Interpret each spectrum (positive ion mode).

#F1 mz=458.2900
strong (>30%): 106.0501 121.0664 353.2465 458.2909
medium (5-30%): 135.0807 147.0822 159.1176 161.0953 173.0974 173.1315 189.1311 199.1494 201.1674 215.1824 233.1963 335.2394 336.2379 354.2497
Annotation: The ion is C27H40NO5+. A better scan would help confirm this. Retention time: 284 s.

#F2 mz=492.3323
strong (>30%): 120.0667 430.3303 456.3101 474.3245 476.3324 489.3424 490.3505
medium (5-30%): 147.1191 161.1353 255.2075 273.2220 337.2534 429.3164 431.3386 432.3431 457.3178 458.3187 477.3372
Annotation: Tentative composition C28H46NO6+. A better scan would help confirm this. Retention time: 286 s.

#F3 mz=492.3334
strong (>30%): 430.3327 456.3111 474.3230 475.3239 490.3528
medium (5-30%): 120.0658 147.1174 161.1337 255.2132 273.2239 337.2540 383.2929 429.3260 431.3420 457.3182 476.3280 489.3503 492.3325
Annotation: The ion is C28H46NO6+. Class: Steroids and steroid derivatives. Retention time: 286 s.
Annotated peaks: 120.0658 C4H10NO3+; 147.1174 C11H15+; 161.1337 C12H17+; 255.2132 C19H27+; 273.2239 C19H29O+; 430.3327 C27H44NO3+ (loss of CH2O3); 431.3420 C27H45NO3+•; 456.3111 C28H42NO4+ (loss of 2 H2O); 457.3182 C28H43NO4+•; 474.3230 C28H44NO5+ (loss of H2O); 492.3325 C28H46NO6+ precursor

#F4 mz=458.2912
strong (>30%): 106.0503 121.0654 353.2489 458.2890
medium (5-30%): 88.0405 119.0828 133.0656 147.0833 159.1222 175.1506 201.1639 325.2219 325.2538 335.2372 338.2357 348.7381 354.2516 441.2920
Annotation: Fragments with one fitting formula: 106.0503 C3H8NO3+, 88.0405 C3H6NO2+. Retention time: 286 s.

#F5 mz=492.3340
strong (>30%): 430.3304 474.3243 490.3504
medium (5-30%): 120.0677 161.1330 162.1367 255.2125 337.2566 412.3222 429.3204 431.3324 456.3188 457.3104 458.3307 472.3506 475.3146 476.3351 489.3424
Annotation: The ion is C28H46NO6+. A better scan would help confirm this. Retention time: 285 s.

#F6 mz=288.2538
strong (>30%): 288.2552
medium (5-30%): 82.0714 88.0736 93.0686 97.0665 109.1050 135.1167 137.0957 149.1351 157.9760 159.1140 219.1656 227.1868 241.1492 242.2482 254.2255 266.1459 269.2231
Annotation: Tentative composition C16H34NO3+. Retention time: 286 s.

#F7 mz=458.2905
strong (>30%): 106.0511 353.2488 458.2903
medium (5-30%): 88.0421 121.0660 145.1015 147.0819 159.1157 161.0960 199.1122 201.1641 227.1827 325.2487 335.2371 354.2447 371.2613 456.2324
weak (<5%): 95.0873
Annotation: Likely formula C27H43NO7 ([M+H-2H2O]+, ion C27H40NO5+). Retention time: 285 s.
Annotated peaks: 106.0511 C3H8NO3+; 121.0660 C8H9O+; 145.1015 C11H13+; 147.0819 C10H11O+; 161.0960 C11H13O+; 199.1122 C14H15O+; 201.1641 C15H21+; 335.2371 C24H31O+; 353.2488 C24H33O2+; 354.2447 C23H32NO2+; 371.2613 C24H35O3+ (loss of C3H5NO2); 458.2903 C27H40NO5+ precursor

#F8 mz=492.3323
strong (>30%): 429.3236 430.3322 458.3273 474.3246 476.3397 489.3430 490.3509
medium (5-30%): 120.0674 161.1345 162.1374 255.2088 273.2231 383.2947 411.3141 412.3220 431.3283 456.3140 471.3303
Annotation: Tentative composition C28H46NO6+. Retention time: 284 s.

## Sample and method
Source: Homo sapiens
Instrument: maXis
Study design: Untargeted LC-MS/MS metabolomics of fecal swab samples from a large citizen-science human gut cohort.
Clinical group: unhealthy (not otherwise specified)
Extract: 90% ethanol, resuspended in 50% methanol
Material: feces
Study: AmericanGut3K dataset
